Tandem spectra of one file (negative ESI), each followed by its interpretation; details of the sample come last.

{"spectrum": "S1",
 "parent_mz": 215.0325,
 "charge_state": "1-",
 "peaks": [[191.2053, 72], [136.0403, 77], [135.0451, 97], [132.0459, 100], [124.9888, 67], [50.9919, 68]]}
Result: Ion formula probably C5H12O7P-. Some main peaks are unassigned, so the spectrum may be mixed. The spectrum may be mixed. RT 7.8 min. CE 40.

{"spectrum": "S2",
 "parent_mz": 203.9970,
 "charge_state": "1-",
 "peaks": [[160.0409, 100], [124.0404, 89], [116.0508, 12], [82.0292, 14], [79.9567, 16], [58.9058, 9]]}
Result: Losses from the precursor: SO3 to 124.0404. RT 7.5 min. CE 40.

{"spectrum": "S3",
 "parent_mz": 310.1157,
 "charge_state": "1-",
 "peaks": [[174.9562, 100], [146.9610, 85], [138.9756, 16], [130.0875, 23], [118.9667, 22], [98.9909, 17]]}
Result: Composition C12H16N5O5-; not identified further. A better scan would help confirm this. Some main peaks are unassigned, so the spectrum may be mixed. RT 7.1 min. CE 40.

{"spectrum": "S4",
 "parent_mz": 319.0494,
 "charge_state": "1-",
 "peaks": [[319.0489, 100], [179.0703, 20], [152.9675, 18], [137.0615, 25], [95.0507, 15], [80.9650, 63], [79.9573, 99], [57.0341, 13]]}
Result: Candidate ion formulas, none certain: C12H15O8S- (76% of fragment height). Top candidate: [M-H]- of C12H16O8S. If C12H15O8S-: fragments: 152.9675 C2HO8-, 137.0615 C8H9O2-, 95.0507 C6H7O-, 80.9650 HO3S-, 57.0341 C3H5O-. RT 8.1 min. CE 40.

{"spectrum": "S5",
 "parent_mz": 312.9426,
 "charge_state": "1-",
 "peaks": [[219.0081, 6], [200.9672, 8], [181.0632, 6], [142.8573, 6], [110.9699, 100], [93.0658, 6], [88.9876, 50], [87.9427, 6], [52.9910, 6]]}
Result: Likely inorganic or metal-containing ion. RT 7.0 min. CE 40.

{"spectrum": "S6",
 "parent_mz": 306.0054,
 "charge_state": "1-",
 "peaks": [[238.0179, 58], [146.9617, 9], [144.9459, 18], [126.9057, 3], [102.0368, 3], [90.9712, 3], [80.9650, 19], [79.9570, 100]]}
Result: Likely formula C10H9NO4S ([M-H+HCOONa]-, ion C11H9NNaO6S-). Another ion of the same compound would help confirm this. RT 7.4 min. CE 40.
Annotated peaks: 80.9650: HO3S-; 238.0179: C10H8NO4S-

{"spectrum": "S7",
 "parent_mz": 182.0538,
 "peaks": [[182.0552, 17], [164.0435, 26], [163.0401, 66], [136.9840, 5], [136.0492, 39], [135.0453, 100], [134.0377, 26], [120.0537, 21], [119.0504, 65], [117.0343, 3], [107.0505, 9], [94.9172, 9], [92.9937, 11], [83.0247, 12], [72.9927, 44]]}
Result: Composition C9H9O4-; not identified further. The selected precursor is its M+1 isotope peak. RT 7.5 min. CE 40.

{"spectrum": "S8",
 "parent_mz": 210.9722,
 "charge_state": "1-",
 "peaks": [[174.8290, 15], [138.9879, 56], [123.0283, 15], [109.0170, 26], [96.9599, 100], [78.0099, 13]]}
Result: Likely inorganic or metal-containing ion. RT 7.6 min. CE 40.

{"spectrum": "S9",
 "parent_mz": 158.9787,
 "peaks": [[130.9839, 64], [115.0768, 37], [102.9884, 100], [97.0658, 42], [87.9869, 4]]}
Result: Likely magnesium adduct ion: MgC3H3O6-. RT 7.9 min. CE 40.

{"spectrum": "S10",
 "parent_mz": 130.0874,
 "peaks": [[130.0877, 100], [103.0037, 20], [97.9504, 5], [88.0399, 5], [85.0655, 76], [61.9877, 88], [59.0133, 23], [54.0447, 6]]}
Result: Composition C6H12NO2-; not identified further. RT 7.8 min. CE 40.

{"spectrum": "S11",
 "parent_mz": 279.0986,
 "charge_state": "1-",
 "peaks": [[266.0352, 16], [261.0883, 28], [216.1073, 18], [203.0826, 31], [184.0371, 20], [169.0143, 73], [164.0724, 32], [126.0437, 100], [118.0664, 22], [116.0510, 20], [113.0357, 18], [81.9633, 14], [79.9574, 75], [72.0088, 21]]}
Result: Likely formula C13H16N2O5 ([M-H]-, ion C13H15N2O5-). Likely class: Carboxylic acids and derivatives. RT 7.6 min. CE 40.
Annotated peaks: 72.0088: C2H2NO2-; 113.0357: C4H5N2O2-; 116.0510: C8H6N-; 118.0664: C8H8N-; 126.0437: C5H6N2O2-•; 164.0724: C9H10NO2-; 169.0143: C7H5O5-; 184.0371: C8H8O5-•; 203.0826: C11H11N2O2-; 261.0883: C13H13N2O4-
Ranked candidates for C13H16N2O5 [M-H]-: Asp-Phe, NC(CC(=O)O)C(=O)NC(Cc1ccccc1)C(=O)O, p=0.39; something else, p=0.61

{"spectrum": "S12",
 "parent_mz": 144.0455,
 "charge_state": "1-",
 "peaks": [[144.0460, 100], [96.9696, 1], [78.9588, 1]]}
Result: Ion formula probably C9H6NO-. A better scan would help confirm this. RT 7.6 min. CE 40.

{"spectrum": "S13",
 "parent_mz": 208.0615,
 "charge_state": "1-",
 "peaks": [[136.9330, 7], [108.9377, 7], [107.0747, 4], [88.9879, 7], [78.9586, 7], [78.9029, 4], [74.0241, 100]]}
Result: Tentatively 4-Hydroxyphenylacetylglycine, O=C(O)CNC(=O)Cc1ccc(O)cc1 (C10H11NO4, [M-H]-). RT 7.1 min. CE 40.
Annotated peaks: 74.0241: C2H4NO2-; 88.9879: C2HO4-
Ranked candidates for C10H11NO4 [M-H]-: 4-Hydroxyphenylacetylglycine, O=C(O)CNC(=O)Cc1ccc(O)cc1, p=0.53; 2-[(2-hydroxy-2-phenylacetyl)amino]acetic acid, O=C(O)CNC(=O)C(O)c1ccccc1, p=0.08; something else, p=0.39

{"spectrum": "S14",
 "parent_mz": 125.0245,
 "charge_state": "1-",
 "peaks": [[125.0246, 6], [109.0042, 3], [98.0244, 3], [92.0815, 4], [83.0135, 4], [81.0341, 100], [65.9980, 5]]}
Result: Likely formula C6H6O3 ([M-H]-, ion C6H5O3-). RT 7.4 min. CE 40.
Annotated peaks: 81.0341: C5H5O-; 125.0246: C6H5O3- (precursor)
Ranked candidates for C6H6O3 [M-H]-: 4-Hydroxy-6-methyl-2-pyrone, Cc1cc(O)cc(=O)o1, p=0.15; 4-hydroxy-5-methylpyran-2-one, Cc1coc(=O)cc1O, p=0.03; something else, p=0.82

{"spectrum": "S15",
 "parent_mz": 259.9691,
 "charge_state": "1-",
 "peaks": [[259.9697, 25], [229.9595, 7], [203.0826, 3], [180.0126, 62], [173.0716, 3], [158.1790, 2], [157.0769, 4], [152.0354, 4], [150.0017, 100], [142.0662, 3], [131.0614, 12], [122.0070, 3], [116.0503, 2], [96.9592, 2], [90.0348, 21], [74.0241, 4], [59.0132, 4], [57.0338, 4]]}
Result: Ion formula probably C8H6NO5S2-. RT 7.6 min. CE 40.
Annotated peaks: 90.0348: C6H4N-; 150.0017: C7H4NOS-; 180.0126: C8H6NO2S-; 229.9595: C7H4NO4S2-; 259.9697: C8H6NO5S2- (precursor)

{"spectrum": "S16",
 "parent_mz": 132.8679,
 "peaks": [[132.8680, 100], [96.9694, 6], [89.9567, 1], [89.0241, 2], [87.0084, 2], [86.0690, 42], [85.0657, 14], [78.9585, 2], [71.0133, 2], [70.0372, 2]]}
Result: Unassigned. The spectrum may be mixed. RT 8.0 min. CE 40.

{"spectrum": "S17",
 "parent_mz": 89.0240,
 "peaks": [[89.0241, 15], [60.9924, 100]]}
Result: [M-H]- of C3H6O3; a weak lead is Dihydroxyacetone, O=C(CO)CO or something close to it. A better scan would help confirm this. The spectrum may be mixed. RT 7.8 min. CE 40.
Annotated peaks: 60.9924: CHO3-; 89.0241: C3H5O3- (precursor)
Ranked candidates for C3H6O3 [M-H]-: Dihydroxyacetone, O=C(CO)CO, p=0.48; Lactic acid, CC(O)C(=O)O, p=0.13; 3-hydroxypropionic acid, O=C(O)CCO, p=0.06; something else, p=0.33

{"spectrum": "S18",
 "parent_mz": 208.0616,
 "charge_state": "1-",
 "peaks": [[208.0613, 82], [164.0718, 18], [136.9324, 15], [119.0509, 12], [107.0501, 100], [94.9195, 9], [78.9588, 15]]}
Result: Tentatively N-Formyl-tyrosine, O=CNC(Cc1ccc(O)cc1)C(=O)O (C10H11NO4, [M-H]-). Likely class: Carboxylic acids and derivatives. RT 7.5 min. CE 40.
Annotated peaks: 107.0501: C7H7O-; 119.0509: C8H7O-; 164.0718: C9H10NO2-; 208.0613: C10H10NO4- (precursor)
Ranked candidates for C10H11NO4 [M-H]-: N-Formyl-tyrosine, O=CNC(Cc1ccc(O)cc1)C(=O)O, p=0.59; formyl (2S)-2-amino-3-(4-hydroxyphenyl)propanoate, NC(Cc1ccc(O)cc1)C(=O)OC=O, p=0.03; something else, p=0.38

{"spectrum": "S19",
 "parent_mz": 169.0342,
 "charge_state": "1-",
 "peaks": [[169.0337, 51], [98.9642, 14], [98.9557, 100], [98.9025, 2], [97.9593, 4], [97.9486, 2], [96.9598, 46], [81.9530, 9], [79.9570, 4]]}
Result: Likely inorganic or metal-containing ion. RT 7.8 min. CE 40.

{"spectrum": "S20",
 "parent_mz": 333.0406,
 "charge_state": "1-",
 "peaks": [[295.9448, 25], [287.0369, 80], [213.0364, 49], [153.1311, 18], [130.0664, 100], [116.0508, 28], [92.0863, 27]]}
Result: Unassigned. RT 7.7 min. CE 40.

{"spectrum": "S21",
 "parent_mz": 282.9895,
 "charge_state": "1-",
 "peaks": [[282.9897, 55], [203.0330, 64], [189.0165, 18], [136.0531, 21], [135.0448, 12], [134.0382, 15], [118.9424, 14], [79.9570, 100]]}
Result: Ion formula probably C9H8NaO7S-. Another ion of the same compound would help confirm this. RT 8.0 min. CE 40.
Annotated peaks: 134.0382: C8H6O2-•; 135.0448: C8H7O2-; 136.0531: C8H8O2-•; 189.0165: C8H6NaO4-; 203.0330: C9H8NaO4-; 282.9897: C9H8NaO7S- (precursor)

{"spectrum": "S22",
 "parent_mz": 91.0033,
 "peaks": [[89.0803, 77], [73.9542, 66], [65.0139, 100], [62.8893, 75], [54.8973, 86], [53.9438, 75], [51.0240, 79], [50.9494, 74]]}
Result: Likely inorganic or metal-containing ion. RT 7.7 min. CE 40.

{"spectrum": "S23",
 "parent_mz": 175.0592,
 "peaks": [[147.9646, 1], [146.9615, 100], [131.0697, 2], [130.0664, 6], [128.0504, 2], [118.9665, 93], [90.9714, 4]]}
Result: Composition C10H8NO2-; not identified further. The selected precursor is its M+1 isotope peak. The spectrum may be mixed. RT 7.6 min. CE 40.

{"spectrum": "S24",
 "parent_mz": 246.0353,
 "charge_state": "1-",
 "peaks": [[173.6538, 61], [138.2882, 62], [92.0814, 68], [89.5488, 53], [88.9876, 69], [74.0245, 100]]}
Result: Ion formula probably C8H9FN3O3S-. Some main peaks are unassigned, so the spectrum may be mixed. RT 7.1 min. CE 40.

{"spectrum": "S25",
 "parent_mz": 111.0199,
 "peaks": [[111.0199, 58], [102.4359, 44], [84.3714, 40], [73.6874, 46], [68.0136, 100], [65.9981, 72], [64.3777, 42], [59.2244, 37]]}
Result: Composition C4H3N2O2-; not identified further. The spectrum may be mixed. RT 7.0 min. CE 40.

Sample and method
Organism or sample type: Canis lupus familiaris
Acquired on: Thermo Q Exactive Orbitrap
Material: serum
Sample: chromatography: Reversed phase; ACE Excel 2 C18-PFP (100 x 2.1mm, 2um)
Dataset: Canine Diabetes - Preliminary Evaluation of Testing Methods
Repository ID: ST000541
